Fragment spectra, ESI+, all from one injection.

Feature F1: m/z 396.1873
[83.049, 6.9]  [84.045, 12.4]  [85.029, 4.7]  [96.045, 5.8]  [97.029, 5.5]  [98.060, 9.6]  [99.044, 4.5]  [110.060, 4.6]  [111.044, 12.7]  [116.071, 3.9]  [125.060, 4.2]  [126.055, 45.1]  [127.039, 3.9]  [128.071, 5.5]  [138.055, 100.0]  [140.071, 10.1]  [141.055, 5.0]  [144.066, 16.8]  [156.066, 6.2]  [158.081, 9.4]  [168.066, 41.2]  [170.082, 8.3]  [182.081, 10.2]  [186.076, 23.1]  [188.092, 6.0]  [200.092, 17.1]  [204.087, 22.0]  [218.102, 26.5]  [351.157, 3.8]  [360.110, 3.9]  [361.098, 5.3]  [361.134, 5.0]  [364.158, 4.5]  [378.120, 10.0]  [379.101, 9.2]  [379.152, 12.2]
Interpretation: [M+H]+ of C16H29NO10; a weak lead is COC1OC(C)C(OC2OC(CO)C(O)C(OC)C2NC(C)=O)C(O)C1O or something close to it. Class: Organooxygen compounds. Estimated probability 0.51. Observed at 114 s.
Peaks:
- 83.049 = C5H7O+
- 84.045 = C4H6NO+
- 85.029 = C4H5O2+
- 96.045 = C5H6NO+
- 97.029 = C5H5O2+
- 98.060 = C5H8NO+
- 99.044 = C5H7O2+
- 110.060 = C6H8NO+
- 111.044 = C6H7O2+
- 125.060 = C7H9O2+
- 126.055 = C6H8NO2+
- 128.071 = C6H10NO2+
- 138.055 = C7H8NO2+
- 140.071 = C7H10NO2+
- 141.055 = C7H9O3+
- 144.066 = C6H10NO3+
- 156.066 = C7H10NO3+
- 158.081 = C7H12NO3+
- 168.066 = C8H10NO3+
- 170.082 = C8H12NO3+
- 182.081 = C9H12NO3+
- 186.076 = C8H12NO4+
- 188.092 = C8H14NO4+
- 200.092 = C9H14NO4+
- 204.087 = C8H14NO5+
- 218.102 = C9H16NO5+

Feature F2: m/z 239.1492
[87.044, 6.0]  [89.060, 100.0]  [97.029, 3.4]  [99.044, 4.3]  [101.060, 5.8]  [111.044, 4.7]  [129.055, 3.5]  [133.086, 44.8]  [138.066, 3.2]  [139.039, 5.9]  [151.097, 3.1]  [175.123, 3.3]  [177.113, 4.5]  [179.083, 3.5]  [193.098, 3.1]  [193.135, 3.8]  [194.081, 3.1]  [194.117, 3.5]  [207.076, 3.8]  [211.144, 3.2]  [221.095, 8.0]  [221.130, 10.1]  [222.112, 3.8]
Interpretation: Ranked ion formulas (unconfirmed): C10H23O6+ 0.68. The first would be C10H22O6 as [M+H]+. Assuming C10H23O6+: assigned ions: 133.086 C6H13O3+, 111.044 C6H7O2+, 101.060 C5H9O2+, 99.044 C5H7O2+, 89.060 C4H9O2+, 87.044 C4H7O2+. Observed at 115 s.

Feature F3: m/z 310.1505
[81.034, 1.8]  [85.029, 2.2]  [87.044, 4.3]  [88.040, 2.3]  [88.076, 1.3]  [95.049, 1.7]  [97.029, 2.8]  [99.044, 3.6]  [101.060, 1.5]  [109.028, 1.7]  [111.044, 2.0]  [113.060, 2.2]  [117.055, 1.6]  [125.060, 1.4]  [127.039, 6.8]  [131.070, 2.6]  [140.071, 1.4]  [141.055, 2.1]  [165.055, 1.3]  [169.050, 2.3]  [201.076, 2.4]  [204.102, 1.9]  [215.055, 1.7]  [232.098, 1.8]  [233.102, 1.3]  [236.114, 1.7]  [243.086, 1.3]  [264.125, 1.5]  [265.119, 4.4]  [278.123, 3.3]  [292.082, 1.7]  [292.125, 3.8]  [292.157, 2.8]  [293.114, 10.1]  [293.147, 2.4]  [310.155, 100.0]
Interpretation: Neutral losses: CH4O to 278.123. Low-mass fragments fit 131.070 C6H11O3+, 117.055 C5H9O3+, 113.060 C6H9O2+, 109.028 C6H5O2+, 101.060 C5H9O2+, 99.044 C5H7O2+, 97.029 C5H5O2+, 95.049 C6H7O+, 88.076 C4H10NO+, 88.040 C3H6NO2+, 87.044 C4H7O2+, 85.029 C4H5O2+, 81.034 C5H5O+. Observed at 115 s.

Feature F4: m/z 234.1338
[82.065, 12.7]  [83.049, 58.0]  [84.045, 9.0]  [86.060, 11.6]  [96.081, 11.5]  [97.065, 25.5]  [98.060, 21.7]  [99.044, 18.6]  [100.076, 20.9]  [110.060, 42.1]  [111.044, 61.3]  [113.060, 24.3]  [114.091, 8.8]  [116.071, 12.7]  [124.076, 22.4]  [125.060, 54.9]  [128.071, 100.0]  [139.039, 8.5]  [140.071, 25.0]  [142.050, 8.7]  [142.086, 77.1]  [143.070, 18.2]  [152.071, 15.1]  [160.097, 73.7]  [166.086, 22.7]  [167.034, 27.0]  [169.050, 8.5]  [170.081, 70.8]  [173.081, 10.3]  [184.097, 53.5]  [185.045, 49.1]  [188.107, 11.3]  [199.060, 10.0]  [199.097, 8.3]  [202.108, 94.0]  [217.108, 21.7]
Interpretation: [M+H]+ of C10H19NO5; a weak lead is N-(4-hydroxy-2,5-dimethoxy-6-methyloxan-3-yl)acetamide, COC1OC(C)C(OC)C(O)C1NC(C)=O or something close to it. Class: Organooxygen compounds. Estimated probability 0.50. Observed at 117 s.
Peaks:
- 82.065 = C5H8N+
- 83.049 = C5H7O+
- 84.045 = C4H6NO+
- 86.060 = C4H8NO+
- 96.081 = C6H10N+
- 97.065 = C6H9O+
- 98.060 = C5H8NO+
- 99.044 = C5H7O2+
- 100.076 = C5H10NO+
- 110.060 = C6H8NO+
- 111.044 = C6H7O2+
- 113.060 = C6H9O2+
- 114.091 = C6H12NO+
- 116.071 = C5H10NO2+
- 124.076 = C7H10NO+
- 125.060 = C7H9O2+
- 128.071 = C6H10NO2+
- 139.039 = C7H7O3+ (loss of C3H13NO2)
- 140.071 = C7H10NO2+ (loss of C3H10O3)
- 142.086 = C7H12NO2+ (loss of C3H8O3)
- 143.070 = C7H11O3+ (loss of C3H9NO2)
- 152.071 = C8H10NO2+ (loss of C2H10O3)
- 160.097 = C7H14NO3+ (loss of C3H6O2)
- 166.086 = C9H12NO2+ (loss of CH8O3)
- 170.081 = C8H12NO3+ (loss of C2H8O2)
- 173.081 = C8H13O4+ (loss of C2H7NO)
- 184.097 = C9H14NO3+ (loss of CH6O2)
- 199.097 = C10H15O4+ (loss of H2O + NH3)
- 202.108 = C9H16NO4+ (loss of CH4O)
- 217.108 = C10H17O5+ (loss of NH3)

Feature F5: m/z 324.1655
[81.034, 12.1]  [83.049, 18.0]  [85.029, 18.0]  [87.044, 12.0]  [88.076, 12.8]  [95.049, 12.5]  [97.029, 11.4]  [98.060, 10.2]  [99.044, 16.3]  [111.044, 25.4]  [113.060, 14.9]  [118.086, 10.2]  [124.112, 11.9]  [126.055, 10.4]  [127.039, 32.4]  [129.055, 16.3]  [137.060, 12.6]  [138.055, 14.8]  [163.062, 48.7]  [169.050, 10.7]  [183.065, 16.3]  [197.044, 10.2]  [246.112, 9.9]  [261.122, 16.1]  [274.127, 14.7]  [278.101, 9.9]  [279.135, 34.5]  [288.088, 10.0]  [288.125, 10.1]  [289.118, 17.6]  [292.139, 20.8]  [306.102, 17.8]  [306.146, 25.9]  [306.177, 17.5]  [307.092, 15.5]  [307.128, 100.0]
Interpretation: Tentative composition C13H26NO8+. This ion alone may not settle the call. Observed at 117 s.

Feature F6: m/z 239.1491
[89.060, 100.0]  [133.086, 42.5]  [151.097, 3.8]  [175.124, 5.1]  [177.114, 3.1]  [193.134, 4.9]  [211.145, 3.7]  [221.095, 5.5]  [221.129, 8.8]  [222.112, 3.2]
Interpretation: Likely pentaethylene glycol, OCCOCCOCCOCCOCCO (C10H22O6, [M+H]+). Class: Organooxygen compounds. This scan alone may not settle the call. Estimated probability 0.73. Observed at 121 s.
Peaks:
- 89.060 = C4H9O2+
- 133.086 = C6H13O3+
Structure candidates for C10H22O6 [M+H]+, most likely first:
- pentaethylene glycol, OCCOCCOCCOCCOCCO 0.73
- other 0.27

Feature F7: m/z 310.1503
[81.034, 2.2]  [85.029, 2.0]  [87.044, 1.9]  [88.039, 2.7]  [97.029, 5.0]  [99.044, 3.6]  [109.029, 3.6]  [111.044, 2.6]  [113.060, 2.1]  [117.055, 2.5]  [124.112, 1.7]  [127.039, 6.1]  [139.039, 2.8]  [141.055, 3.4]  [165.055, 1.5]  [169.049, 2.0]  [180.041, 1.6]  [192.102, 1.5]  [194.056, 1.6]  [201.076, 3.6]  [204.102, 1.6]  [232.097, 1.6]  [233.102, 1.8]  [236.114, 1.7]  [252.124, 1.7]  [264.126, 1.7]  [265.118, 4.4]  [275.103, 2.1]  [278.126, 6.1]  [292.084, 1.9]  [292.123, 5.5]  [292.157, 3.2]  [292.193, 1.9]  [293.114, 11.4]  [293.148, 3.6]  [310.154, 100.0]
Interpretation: Low-mass fragments fit 117.055 C5H9O3+, 113.060 C6H9O2+, 109.029 C6H5O2+, 99.044 C5H7O2+, 97.029 C5H5O2+, 88.039 C3H6NO2+, 87.044 C4H7O2+, 85.029 C4H5O2+, 81.034 C5H5O+. Observed at 122 s.

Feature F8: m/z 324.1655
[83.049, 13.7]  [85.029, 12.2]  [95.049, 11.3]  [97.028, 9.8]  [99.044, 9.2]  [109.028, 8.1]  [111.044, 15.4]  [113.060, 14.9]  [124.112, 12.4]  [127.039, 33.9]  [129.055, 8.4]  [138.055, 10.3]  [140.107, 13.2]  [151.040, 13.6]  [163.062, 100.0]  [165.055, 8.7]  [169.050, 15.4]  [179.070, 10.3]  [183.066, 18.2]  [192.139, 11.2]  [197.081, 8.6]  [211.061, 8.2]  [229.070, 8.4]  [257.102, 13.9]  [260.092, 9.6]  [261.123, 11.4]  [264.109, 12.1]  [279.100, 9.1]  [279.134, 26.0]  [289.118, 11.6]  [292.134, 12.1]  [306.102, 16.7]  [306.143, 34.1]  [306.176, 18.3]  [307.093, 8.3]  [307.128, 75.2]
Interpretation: Tentative composition C13H26NO8+. This ion alone may not settle the call. Observed at 123 s.

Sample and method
Source given for the study: Ocean Environmental Samples
Acquired on: Q Exactive
Method: Q Exactive
Title: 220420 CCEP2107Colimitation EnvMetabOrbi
